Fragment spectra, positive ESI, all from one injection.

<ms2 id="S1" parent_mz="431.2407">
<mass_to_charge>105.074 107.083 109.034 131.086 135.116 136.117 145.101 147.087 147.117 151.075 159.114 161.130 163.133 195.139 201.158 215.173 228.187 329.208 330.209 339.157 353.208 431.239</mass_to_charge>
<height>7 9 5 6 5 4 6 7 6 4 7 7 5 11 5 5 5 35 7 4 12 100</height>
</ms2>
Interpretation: Best ion formula, uncertain: C23H36NaO6+. RT = 6.4 min.
Fragment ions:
131.086 = C10H11+
135.116 = C10H15+
145.101 = C11H13+
147.117 = C11H15+
151.075 = C9H11O2+
163.133 = C8H19O3+
195.139 = C12H19O2+
228.187 = C17H24+•
329.208 = C19H30NaO3+
353.208 = C21H30NaO3+ (C2H6O3 lost)
431.239 = C23H36NaO6+ (precursor)

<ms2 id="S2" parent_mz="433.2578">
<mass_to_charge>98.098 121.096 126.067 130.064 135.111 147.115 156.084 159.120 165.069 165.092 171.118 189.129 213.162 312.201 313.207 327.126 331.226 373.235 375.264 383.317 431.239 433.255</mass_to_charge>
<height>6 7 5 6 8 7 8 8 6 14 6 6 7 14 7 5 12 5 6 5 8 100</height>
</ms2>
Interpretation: Best ion formula, uncertain: C23H38NaO6+. A better scan would help confirm this. RT = 6.6 min

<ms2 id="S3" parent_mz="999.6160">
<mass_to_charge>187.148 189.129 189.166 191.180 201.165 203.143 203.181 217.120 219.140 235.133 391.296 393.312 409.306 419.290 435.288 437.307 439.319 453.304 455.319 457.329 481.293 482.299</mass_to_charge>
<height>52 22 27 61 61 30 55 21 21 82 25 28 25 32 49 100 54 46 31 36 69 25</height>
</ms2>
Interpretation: Unknown. RT = 6.8 min

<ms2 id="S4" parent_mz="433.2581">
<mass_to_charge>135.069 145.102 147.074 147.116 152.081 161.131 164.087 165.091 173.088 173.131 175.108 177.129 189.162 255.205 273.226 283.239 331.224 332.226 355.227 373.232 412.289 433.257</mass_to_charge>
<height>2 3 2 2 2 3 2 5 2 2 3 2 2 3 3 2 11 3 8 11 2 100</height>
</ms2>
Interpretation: Best ion formula, uncertain: C23H38NaO6+. A better scan would help confirm this. RT = 6.8 min

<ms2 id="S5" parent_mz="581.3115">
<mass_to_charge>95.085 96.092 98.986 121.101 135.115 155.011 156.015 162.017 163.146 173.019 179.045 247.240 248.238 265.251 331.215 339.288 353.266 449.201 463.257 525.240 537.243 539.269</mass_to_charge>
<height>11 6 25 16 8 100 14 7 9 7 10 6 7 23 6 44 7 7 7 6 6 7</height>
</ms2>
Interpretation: Best ion formula, uncertain: C27H50O11P+. A better scan would help confirm this. RT = 6.8 min.
Fragment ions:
95.085 = C7H11+
121.101 = C9H13+
155.011 = C3H8O5P+
339.288 = C21H39O3+

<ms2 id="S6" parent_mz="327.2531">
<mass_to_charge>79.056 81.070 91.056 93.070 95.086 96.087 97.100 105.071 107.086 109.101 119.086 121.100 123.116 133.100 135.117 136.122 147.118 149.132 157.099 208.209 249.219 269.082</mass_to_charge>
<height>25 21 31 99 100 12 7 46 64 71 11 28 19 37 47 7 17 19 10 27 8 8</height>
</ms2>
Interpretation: C19H35O4+; most likely C19H34O4 as [M+H]+. No structure assigned. RT = 6.9 min.
Fragment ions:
81.070 = C6H9+
93.070 = C7H9+
95.086 = C7H11+
97.100 = C7H13+
105.071 = C8H9+
107.086 = C8H11+
109.101 = C8H13+
119.086 = C9H11+
123.116 = C9H15+
135.117 = C10H15+
149.132 = C11H17+
Possible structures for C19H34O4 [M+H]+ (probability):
Avocadyne Acetate, C#CCCCCCCCCCCCC(O)CC(O)COC(C)=O: 0.30
1,2-dihydroxyheptadec-16-yn-4-yl acetate, C#CCCCCCCCCCCCC(CC(O)CO)OC(C)=O: 0.05
none of these: 0.65

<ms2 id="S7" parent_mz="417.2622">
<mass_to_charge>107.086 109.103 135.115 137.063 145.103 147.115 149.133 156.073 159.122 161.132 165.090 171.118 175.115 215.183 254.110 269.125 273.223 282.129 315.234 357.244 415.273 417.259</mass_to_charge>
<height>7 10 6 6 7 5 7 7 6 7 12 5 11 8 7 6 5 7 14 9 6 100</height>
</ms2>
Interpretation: Best ion formula, uncertain: C23H38NaO5+. RT = 6.9 min

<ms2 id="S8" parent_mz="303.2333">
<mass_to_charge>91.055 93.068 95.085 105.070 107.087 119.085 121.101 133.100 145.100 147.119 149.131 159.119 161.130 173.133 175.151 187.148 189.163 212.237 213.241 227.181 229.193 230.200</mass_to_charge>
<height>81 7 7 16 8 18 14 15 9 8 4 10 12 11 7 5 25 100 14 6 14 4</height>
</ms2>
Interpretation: Small ions: 173.133 C13H17+, 121.101 C9H13+, 119.085 C9H11+, 105.070 C8H9+. RT = 7.0 min

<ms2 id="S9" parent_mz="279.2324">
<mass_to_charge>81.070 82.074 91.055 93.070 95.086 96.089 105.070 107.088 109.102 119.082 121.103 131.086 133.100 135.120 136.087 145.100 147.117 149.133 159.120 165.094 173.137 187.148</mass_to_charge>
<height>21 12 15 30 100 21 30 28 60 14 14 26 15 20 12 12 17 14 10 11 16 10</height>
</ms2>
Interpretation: Probably FA 18:3, C18H30O2, as [M+H]+. RT = 7.1 min.
Fragment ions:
81.070 = C6H9+
91.055 = C7H7+
93.070 = C7H9+
95.086 = C7H11+
105.070 = C8H9+
109.102 = C8H13+
131.086 = C10H11+
147.117 = C11H15+
149.133 = C11H17+

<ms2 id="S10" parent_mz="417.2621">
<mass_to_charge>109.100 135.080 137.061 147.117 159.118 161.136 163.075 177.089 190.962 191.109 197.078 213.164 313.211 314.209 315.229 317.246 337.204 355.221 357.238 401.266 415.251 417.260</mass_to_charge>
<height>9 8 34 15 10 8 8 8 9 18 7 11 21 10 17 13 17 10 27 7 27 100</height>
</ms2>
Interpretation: Best ion formula, uncertain: C23H38NaO5+. RT = 7.7 min

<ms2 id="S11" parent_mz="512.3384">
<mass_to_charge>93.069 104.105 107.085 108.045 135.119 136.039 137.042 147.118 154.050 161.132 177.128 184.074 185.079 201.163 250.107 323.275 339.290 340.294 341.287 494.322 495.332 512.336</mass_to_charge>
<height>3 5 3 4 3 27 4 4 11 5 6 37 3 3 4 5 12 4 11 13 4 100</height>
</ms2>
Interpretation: Small ions: 108.045 C6H6NO+, 107.085 C8H11+. RT = 7.8 min

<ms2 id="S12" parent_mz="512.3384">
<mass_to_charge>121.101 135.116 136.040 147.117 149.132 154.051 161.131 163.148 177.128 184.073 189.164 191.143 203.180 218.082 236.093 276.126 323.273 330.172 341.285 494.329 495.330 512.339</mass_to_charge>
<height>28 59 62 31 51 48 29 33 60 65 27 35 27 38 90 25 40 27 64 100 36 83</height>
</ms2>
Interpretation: Small ions: 163.148 C12H19+, 149.132 C11H17+, 147.117 C11H15+, 121.101 C9H13+. RT = 7.8 min

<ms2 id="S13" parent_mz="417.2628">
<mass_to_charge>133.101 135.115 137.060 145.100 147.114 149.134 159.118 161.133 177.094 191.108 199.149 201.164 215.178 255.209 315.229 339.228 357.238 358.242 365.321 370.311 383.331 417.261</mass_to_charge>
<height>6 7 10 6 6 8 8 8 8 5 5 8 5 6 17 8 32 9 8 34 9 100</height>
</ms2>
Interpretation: Best ion formula, uncertain: C23H38NaO5+. A better scan would help confirm this. RT = 7.9 min

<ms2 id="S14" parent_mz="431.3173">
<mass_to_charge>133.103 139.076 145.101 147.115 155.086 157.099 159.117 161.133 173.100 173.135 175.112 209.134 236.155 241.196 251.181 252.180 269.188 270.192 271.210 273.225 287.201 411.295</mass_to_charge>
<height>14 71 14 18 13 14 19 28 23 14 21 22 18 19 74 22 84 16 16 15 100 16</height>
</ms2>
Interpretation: Composition C27H43O4+; not identified further. A better scan would help confirm this. RT = 8.0 min

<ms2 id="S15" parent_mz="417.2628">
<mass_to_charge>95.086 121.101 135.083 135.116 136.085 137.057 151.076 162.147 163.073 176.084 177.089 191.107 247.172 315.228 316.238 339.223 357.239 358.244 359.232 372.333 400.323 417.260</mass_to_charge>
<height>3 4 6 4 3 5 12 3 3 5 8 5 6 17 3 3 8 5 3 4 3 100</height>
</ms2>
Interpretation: Best ion formula, uncertain: C23H38NaO5+. A better scan would help confirm this. RT = 8.2 min

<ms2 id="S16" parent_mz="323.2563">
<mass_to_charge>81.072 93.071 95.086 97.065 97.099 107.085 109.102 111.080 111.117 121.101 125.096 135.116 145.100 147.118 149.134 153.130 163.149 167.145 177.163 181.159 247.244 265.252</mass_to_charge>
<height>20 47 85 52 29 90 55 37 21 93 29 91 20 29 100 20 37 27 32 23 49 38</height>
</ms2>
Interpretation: Best ion formula, uncertain: C18H36NaO3+. RT = 8.6 min.
Fragment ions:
93.071 = C7H9+
95.086 = C7H11+
97.065 = C6H9O+
107.085 = C8H11+
109.102 = C8H13+
111.080 = C7H11O+
111.117 = C8H15+
121.101 = C9H13+
125.096 = C8H13O+
135.116 = C10H15+
163.149 = C12H19+
177.163 = C13H21+
181.159 = C12H21O+
265.252 = C18H33O+ (H3NaO2 lost)
Possible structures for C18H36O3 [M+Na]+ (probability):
18-hydroxyoctadecanoic acid, O=C(O)CCCCCCCCCCCCCCCCCO: 0.24
10(S)-Hydroxyoctadecanoic acid, CCCCCCCCC(O)CCCCCCCCC(=O)O: 0.11
9-hydroxy-octadecanoate, CCCCCCCCCC(O)CCCCCCCC(=O)O: 0.04
11-Hydroxystearic acid, CCCCCCCC(O)CCCCCCCCCC(=O)O: 0.04
none of these: 0.57

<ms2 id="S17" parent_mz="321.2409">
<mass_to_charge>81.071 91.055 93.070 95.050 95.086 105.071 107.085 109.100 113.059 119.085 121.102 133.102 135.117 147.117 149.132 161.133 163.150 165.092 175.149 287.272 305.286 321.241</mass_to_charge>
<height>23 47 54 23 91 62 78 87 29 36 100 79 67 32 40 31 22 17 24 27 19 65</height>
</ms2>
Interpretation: [M+Na]+ of C18H34O3; best candidate, uncertain: 10-Oxooctadecanoic acid, CCCCCCCCC(=O)CCCCCCCCC(=O)O. Class: Fatty Acyls. Another ion of the same compound would help confirm this. RT = 9.1 min.
Fragment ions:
91.055 = C7H7+
93.070 = C7H9+
95.086 = C7H11+
105.071 = C8H9+
107.085 = C8H11+
109.100 = C8H13+
113.059 = C6H9O2+
121.102 = C9H13+
133.102 = C10H13+
135.117 = C10H15+
147.117 = C11H15+
149.132 = C11H17+
161.133 = C12H17+
321.241 = C18H34NaO3+ (precursor)

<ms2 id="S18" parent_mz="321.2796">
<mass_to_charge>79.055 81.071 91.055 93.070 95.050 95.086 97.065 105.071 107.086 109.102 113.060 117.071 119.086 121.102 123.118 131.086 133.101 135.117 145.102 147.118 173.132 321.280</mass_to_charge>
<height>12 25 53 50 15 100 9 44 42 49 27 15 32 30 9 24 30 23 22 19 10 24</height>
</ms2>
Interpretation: C21H37O2+; most likely C21H36O2 as [M+H]+. No structure assigned. RT = 9.5 min.
Fragment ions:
79.055 = C6H7+
81.071 = C6H9+
91.055 = C7H7+
93.070 = C7H9+
95.086 = C7H11+
97.065 = C6H9O+
105.071 = C8H9+
107.086 = C8H11+
109.102 = C8H13+
113.060 = C6H9O2+
117.071 = C9H9+
119.086 = C9H11+
121.102 = C9H13+
123.118 = C9H15+
131.086 = C10H11+
133.101 = C10H13+
135.117 = C10H15+
145.102 = C11H13+
173.132 = C13H17+
321.280 = C21H37O2+ (precursor)
Possible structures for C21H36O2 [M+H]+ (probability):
pregnanediol, CC(O)C1CCC2C3CCC4CC(O)CCC4(C)C3CCC12C: 0.12
bolasterone m, CC1CC2CC(O)CCC2(C)C2CCC3(C)C(CCC3(C)O)C12: 0.06
CC12CCCC(CO)C1CCC1C2CCC2(C)C1CCC2(C)O: 0.04
none of these: 0.78

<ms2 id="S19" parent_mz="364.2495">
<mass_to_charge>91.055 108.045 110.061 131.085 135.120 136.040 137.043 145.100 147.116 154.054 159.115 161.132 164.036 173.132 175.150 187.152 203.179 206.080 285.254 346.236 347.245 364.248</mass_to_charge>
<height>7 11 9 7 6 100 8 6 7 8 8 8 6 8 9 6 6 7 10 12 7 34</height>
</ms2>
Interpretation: Best ion formula, uncertain: C21H34NO4+. A better scan would help confirm this. RT = 9.6 min.
Fragment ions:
91.055 = C7H7+
108.045 = C6H6NO+
131.085 = C10H11+
136.040 = C7H6NO2+
145.100 = C11H13+
147.116 = C11H15+
161.132 = C12H17+
203.179 = C15H23+
364.248 = C21H34NO4+ (precursor)

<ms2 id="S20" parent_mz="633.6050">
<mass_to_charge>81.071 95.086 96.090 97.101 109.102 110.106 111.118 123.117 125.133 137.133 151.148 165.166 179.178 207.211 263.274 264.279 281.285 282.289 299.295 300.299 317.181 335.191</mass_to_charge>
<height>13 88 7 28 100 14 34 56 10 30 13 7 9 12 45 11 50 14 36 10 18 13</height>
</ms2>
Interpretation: Small ions: 151.148 C11H19+, 125.133 C9H17+, 123.117 C9H15+, 109.102 C8H13+, 97.101 C7H13+. RT = 9.8 min

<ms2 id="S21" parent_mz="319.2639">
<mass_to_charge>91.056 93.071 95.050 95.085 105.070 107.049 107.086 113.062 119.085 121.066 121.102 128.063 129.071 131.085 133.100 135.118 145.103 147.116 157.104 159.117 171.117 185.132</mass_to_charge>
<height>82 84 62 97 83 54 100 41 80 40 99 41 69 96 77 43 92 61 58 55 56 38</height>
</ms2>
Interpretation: A weak lead: FA 20:4 methyl ester, C21H34O2, [M+H]+. RT = 10.3 min

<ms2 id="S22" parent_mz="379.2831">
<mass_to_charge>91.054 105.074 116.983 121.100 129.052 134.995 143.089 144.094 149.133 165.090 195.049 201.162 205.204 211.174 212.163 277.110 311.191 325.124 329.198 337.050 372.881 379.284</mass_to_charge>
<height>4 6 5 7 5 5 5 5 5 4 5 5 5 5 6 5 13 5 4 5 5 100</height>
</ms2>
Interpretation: Best ion formula, uncertain: C23H39O4+. A better scan would help confirm this. RT = 10.4 min

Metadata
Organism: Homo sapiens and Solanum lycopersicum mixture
Instrument: maXis
Preparation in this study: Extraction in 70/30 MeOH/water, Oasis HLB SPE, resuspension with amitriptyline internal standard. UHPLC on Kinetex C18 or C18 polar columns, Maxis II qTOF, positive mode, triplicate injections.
Serum percent: 0
Material: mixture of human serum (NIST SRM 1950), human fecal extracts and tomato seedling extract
Extract: 70/30 methanol/water, SPE Oasis HLB
Data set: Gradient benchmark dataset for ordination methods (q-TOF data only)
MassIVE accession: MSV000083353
